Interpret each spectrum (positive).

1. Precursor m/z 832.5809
649.517 / 100, 146.982 / 37 (C2H5NaO4P+), 773.509 / 17 (C43H75NaO8P+ loss of C3H9N), 627.535 / 14 (C41H71O4+), 341.305 / 7 (C21H41O3+), 832.582 / 5 (C46H84NNaO8P+ (precursor)), 489.238 / 4 (C25H39NaO6P+)
Annotation: A weak lead: PC 38:4, C46H84NO8P, [M+Na]+. Eluted at 20.6 min.

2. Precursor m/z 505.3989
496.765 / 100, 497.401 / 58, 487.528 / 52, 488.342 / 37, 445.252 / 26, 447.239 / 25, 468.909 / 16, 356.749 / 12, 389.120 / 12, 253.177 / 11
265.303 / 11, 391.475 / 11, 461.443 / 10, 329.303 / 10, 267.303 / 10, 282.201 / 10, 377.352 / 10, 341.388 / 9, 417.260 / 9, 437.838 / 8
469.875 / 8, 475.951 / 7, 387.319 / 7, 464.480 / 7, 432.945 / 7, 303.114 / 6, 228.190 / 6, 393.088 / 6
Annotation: Tentative composition C30H53N2O4+. This scan alone may not settle the call. Some main peaks are unassigned, so the spectrum may be mixed. Eluted at 21.6 min.

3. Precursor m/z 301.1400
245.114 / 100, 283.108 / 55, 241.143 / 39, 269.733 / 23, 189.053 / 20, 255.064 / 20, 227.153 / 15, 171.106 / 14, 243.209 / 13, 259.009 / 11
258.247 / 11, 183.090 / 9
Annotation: Tentative composition C16H22NaO4+. Eluted at 21.5 min.

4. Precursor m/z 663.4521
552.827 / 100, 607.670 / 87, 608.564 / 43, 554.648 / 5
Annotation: Ion formula C42H64O4P+; adduct and structure open. This scan alone may not settle the call. Some main peaks are unassigned, so the spectrum may be mixed. Eluted at 21.0 min.

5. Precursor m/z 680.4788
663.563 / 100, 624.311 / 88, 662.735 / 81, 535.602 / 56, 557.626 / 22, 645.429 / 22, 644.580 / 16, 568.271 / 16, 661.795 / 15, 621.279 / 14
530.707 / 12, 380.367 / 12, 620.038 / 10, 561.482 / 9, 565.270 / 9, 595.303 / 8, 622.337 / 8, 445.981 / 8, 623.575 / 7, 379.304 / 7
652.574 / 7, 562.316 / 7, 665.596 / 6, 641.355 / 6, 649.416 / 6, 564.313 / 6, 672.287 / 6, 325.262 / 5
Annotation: Tentative composition C42H67NO4P+. This ion alone may not settle the call. Some main peaks are unassigned, so the spectrum may be mixed. Eluted at 21.1 min.

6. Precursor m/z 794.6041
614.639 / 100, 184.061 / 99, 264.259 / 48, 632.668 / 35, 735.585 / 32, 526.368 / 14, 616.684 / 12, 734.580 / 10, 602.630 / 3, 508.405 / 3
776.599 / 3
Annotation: Tentative composition C46H85NO7P+. This scan alone may not settle the call. Eluted at 21.4 min.

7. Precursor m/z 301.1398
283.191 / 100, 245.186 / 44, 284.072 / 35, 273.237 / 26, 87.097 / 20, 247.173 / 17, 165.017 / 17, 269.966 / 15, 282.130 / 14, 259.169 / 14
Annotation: Tentative composition C16H22NaO4+. This scan alone may not settle the call. Eluted at 20.9 min.

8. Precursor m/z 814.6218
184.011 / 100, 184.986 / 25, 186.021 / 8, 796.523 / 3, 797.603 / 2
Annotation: Tentative composition C46H87NO8P+. The selected precursor is its M+2 isotope peak. Eluted at 21.3 min.

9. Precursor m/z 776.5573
392.247 / 100 (C23H37O3P+•), 385.207 / 33, 758.495 / 17, 294.275 / 2
Annotation: Ion formula C45H79NO7P+; adduct and structure open. Likely class: Glycerophospholipids. This scan alone may not settle the call. Eluted at 21.4 min.

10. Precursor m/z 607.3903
495.266 / 100 (C30H40O4P+ loss of C8H16), 551.329 / 26 (C34H48O4P+ loss of C4H8), 439.203 / 25 (C26H32O4P+ loss of C12H24), 383.141 / 3, 607.392 / 2 (C38H56O4P+ (precursor))
Annotation: C38H56O4P+; most likely C38H55O4P as [M+H]+. No structure assigned. Likely class: Organic phosphoric acids and derivatives. Eluted at 21.1 min.
Possible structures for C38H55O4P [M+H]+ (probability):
  CC(C)(C)c1ccc(OP(=O)(Oc2ccc(C(C)(C)C)cc2C(C)(C)C)Oc2ccc(C(C)(C)C)cc2C(C)(C)C)cc1 (in silico): 16%
  (2-tert-butylphenyl) bis(2,4-ditert-butylphenyl) phosphate, CC(C)(C)c1ccc(OP(=O)(Oc2ccccc2C(C)(C)C)Oc2ccc(C(C)(C)C)cc2C(C)(C)C)c(C(C)(C)C)c1: 4%
  none of these: 80%

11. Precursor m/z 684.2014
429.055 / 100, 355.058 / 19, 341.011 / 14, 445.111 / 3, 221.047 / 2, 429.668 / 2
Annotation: Reads as siloxane background ion. This scan alone may not settle the call. Eluted at 21.7 min.

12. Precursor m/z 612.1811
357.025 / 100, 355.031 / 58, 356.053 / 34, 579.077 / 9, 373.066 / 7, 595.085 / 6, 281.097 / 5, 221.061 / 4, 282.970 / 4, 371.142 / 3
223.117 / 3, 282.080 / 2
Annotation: Reads as siloxane background ion. This scan alone may not settle the call. Eluted at 20.5 min.

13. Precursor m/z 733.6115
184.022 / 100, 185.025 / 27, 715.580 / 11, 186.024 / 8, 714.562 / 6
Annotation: Tentative composition C42H86O7P+. This scan alone may not settle the call. Some main peaks are unassigned, so the spectrum may be mixed. Eluted at 20.4 min.

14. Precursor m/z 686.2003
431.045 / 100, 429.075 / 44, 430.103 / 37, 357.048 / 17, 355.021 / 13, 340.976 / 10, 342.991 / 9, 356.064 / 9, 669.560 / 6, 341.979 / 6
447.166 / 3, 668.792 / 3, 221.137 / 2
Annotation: Reads as siloxane background ion. This scan alone may not settle the call. Eluted at 21.7 min.

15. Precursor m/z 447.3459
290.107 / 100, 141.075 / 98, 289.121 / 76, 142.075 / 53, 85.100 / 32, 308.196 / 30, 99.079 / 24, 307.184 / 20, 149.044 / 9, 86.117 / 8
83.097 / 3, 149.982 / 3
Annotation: Tentative composition C28H47O4+. Some main peaks are unassigned, so the spectrum may be mixed. Eluted at 20.2 min.

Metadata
Sample origin: Homo sapiens
Instrument: LTQ Velos ETD
Preparation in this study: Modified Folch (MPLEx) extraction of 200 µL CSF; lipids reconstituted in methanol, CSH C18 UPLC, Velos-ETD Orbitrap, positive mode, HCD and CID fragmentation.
Material: cerebrospinal fluid
Clinical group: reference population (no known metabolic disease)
Method: lipidomics LC-MS/MS positive mode
Study: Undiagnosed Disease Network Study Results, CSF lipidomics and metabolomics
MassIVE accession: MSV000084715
